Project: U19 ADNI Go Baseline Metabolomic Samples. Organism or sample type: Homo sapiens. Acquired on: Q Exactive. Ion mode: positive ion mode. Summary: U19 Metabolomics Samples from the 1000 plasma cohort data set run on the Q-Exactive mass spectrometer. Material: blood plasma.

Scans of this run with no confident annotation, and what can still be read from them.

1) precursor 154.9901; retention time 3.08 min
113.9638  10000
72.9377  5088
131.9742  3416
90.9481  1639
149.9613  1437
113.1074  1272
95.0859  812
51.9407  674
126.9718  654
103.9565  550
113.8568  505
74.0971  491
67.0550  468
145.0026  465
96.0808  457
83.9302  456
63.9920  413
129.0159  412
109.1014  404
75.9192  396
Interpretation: Reads as inorganic or metal-containing ion.

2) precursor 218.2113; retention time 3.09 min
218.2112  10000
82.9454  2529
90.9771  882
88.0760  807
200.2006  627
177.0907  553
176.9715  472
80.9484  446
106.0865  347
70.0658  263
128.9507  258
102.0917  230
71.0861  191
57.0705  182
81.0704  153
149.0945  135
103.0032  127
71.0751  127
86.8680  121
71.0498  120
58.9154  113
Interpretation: The ion is C12H28NO2+.

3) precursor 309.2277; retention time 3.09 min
59.0499  10000 "C3H7O+"
117.0912  1624 "C6H13O2+"
80.9484  1224
184.1694  737
90.9771  700
57.0342  647 "C3H5O+"
126.0529  639
164.9202  630
251.2097  620
140.0818  598
205.9207  587
307.7072  539
249.3119  512
112.0810  510
195.2494  488
135.1650  483
67.8845  465
86.1060  424
Interpretation: C15H33O6+; most likely C15H32O6 as [M+H]+. No structure assigned. Likely class: Organooxygen compounds.
Possible structures for C15H32O6 [M+H]+ (probability): 10% PPG (5), CC(O)COC(C)COC(C)COC(C)COC(C)CO; 90% not listed

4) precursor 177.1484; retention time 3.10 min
59.0499  10000 "C3H7O+"
88.0220  2510
128.9508  2385
131.9743  1459
146.9613  1004
133.1013  999
119.0492  837
55.9352  753
155.9746  688
90.9481  569
64.9782  473
149.9852  465
76.0293  424
66.8919  412
Interpretation: Best ion formula, uncertain: C9H21O3+. Likely class: Organooxygen compounds.

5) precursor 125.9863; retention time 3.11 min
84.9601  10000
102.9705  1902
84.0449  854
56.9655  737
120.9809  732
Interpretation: Reads as calcium adduct ion (CaC3H4NO2+).

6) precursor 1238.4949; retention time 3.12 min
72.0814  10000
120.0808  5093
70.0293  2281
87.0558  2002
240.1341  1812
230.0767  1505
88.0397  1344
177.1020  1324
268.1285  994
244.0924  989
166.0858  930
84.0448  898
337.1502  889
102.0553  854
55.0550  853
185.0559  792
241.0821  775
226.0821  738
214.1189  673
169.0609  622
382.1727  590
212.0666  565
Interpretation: Low-mass fragments fit 169.0609 C7H9N2O3+, 120.0808 C8H10N+, 102.0553 C4H8NO2+, 88.0397 C3H6NO2+, 87.0558 C3H7N2O+, 84.0448 C4H6NO+, 70.0293 C3H4NO+.

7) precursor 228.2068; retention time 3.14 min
72.0814  10000 "C4H10N+"
149.0595  8164
183.1489  5078 "C10H19N2O+"
156.1384  3464 "C9H18NO+"
90.9769  3147
105.0337  2776 "C7H5O+"
163.9402  1675
91.9805  1226
128.9510  1114
80.9483  959
150.0629  687
146.9709  644
212.0092  573
157.1419  570
210.0366  535
50.0141  481
Interpretation: Best ion formula, uncertain: C12H26N3O+. The call may need more than this one scan.

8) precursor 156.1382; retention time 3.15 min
72.0813  10000 "C4H10N+"
125.0025  3201
106.9921  2944
57.0706  1589 "C4H9+"
97.0079  1400
73.0847  599
78.9975  406
Interpretation: C9H18NO+; most likely C9H17NO as [M+H]+. No structure assigned.

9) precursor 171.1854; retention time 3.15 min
100.1124  10000 "C6H14N+"
142.1463  2131
148.9768  1118
130.9663  950
128.1433  933 "C8H18N+"
89.0714  922
171.1854  867 "C10H23N2+ precursor"
101.1157  703
72.0814  641 "C4H10N+"
113.1074  551 "C6H13N2+"
72.0450  547
88.9530  470
86.0969  349
149.9403  331
130.0079  314
Interpretation: C10H23N2+; most likely C10H22N2 as [M+H]+. No structure assigned.
Possible structures for C10H22N2 [M+H]+ (probability): 17% N,N,N',N'-tetraethylethene-1,2-diamine, CCN(C=CN(CC)CC)CC; 83% not listed

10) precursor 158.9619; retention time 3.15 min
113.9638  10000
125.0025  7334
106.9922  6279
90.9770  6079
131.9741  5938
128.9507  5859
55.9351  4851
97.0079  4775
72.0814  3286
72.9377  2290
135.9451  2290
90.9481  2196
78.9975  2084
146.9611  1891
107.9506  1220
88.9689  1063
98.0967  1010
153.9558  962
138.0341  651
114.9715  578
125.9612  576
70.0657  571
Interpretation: Reads as inorganic or metal-containing ion.

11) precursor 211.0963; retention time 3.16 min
149.0596  10000 "C9H9O2+ (*CCOC(=O)c1ccccc1)"
105.0337  5811 "C7H5O+ benzoyl"
150.0629  1143
106.0371  477
Interpretation: [M+H]+ of C11H14O4, probably 2-(2-Hydroxyethoxy)ethyl benzoate, O=C(OCCOCCO)c1ccccc1. Likely class: Benzene and substituted derivatives.
Possible structures for C11H14O4 [M+H]+ (probability): 76% 2-(2-Hydroxyethoxy)ethyl benzoate, O=C(OCCOCCO)c1ccccc1; 24% not listed

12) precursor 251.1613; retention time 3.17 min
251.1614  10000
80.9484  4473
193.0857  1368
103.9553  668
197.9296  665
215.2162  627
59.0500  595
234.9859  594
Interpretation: Best ion formula, uncertain: C13H24NaO3+. This ion alone may not settle the call.

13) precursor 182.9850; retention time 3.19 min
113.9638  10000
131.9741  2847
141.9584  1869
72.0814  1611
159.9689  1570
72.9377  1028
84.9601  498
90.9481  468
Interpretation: Reads as inorganic or metal-containing ion.

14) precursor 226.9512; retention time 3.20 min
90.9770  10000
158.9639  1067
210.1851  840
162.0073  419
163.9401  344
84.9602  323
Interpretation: Reads as salt cluster ion (C3HO4F3Na3+).

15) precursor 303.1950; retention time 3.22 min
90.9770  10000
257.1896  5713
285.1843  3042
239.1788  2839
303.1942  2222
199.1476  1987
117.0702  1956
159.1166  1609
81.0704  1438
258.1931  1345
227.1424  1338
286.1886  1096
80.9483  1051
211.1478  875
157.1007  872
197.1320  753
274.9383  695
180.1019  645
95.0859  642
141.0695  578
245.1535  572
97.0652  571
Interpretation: C19H27O3+; most likely C19H26O3 as [M+H]+. No structure assigned.

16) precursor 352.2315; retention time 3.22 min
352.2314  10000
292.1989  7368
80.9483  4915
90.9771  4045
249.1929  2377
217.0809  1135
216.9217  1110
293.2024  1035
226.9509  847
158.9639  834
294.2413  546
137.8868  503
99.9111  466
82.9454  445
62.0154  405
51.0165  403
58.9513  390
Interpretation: Best ion formula, uncertain: C16H34NO7+. This scan alone may not settle the call. Much of the strong signal is not assigned to this ion.

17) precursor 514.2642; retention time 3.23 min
303.1950  10000 "C19H27O3+"
257.1895  9185 "C18H25O+"
285.1844  4702 "C19H25O2+"
239.1791  2622 "C18H23+"
304.1982  2147
227.1427  1669 "C16H19O+"
258.1930  1658
141.0181  1584 "C6H5O4+"
199.1480  1455 "C15H19+"
321.2050  1323
117.0701  986 "C9H9+"
286.1879  944
159.1165  918 "C12H15+"
245.1529  806
200.1514  482
81.0704  428 "C6H9+"
143.0853  384
99.0807  352
197.1323  323
240.1817  316
97.0652  311
Interpretation: C25H40NO10+; most likely C25H36O10 as [M+NH4]+. No structure assigned. This scan alone may not settle the call.
Possible structures for C25H36O10 [M+NH4]+ (probability): 21% Atractyligenin 2-glucuronide, C=C1C2CCC3C4(C)CC(OC5OC(C(=O)O)C(O)C(O)C5O)CC(C(=O)O)C4CCC3(C2)C1O; 79% not listed

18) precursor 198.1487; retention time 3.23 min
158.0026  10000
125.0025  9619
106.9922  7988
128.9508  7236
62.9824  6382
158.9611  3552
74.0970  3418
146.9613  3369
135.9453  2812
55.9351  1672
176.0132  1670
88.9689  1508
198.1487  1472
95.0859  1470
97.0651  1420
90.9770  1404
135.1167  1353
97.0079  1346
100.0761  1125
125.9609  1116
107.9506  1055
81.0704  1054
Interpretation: Best ion formula, uncertain: C11H20NO2+. This scan alone may not settle the call. Much of the strong signal is not assigned to this ion.

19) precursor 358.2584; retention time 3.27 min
102.0917  10000 "C5H12NO+"
358.2587  2800 "C19H36NO5+ precursor"
90.9770  1154
123.1171  842 "C9H15+"
164.9204  834
80.9484  813
302.9320  751
96.9221  706
343.3828  668
327.7108  656
299.1364  631
92.0305  604
143.9349  505
202.7905  498
74.0971  429 "C4H12N+"
Interpretation: Best ion formula, uncertain: C19H36NO5+. This scan alone may not settle the call.

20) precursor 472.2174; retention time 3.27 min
165.0908  10000 "C10H13O2+"
279.1588  2192 "C16H23O4+"
261.1481  1599 "C16H21O3+"
141.0178  1310 "C6H5O4+"
166.0939  1208
200.9521  406
127.0753  355
Interpretation: [M+NH4]+ of C22H30O10; probably alpha-CEHC glucuronide, Cc1c(C)c2c(c(C)c1OC1OC(C(=O)O)C(O)C(O)C1O)CCC(C)(CCC(=O)O)O2 or a near isomer. Likely class: Organooxygen compounds.
Possible structures for C22H30O10 [M+NH4]+ (probability): 36% alpha-CEHC glucuronide, Cc1c(C)c2c(c(C)c1OC1OC(C(=O)O)C(O)C(O)C1O)CCC(C)(CCC(=O)O)O2; 64% not listed

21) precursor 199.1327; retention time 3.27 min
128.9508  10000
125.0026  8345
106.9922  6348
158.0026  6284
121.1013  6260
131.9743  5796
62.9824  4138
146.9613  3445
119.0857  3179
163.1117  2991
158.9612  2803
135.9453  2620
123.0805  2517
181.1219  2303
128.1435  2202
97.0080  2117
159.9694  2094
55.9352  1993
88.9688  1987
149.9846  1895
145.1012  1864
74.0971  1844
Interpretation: C11H19O3+; most likely C11H18O3 as [M+H]+. No structure assigned. Much of the strong signal is not assigned to this ion.

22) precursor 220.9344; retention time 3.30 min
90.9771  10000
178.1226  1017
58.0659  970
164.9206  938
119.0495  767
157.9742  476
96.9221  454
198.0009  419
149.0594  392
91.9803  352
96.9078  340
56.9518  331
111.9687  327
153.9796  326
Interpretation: Reads as inorganic or metal-containing ion.
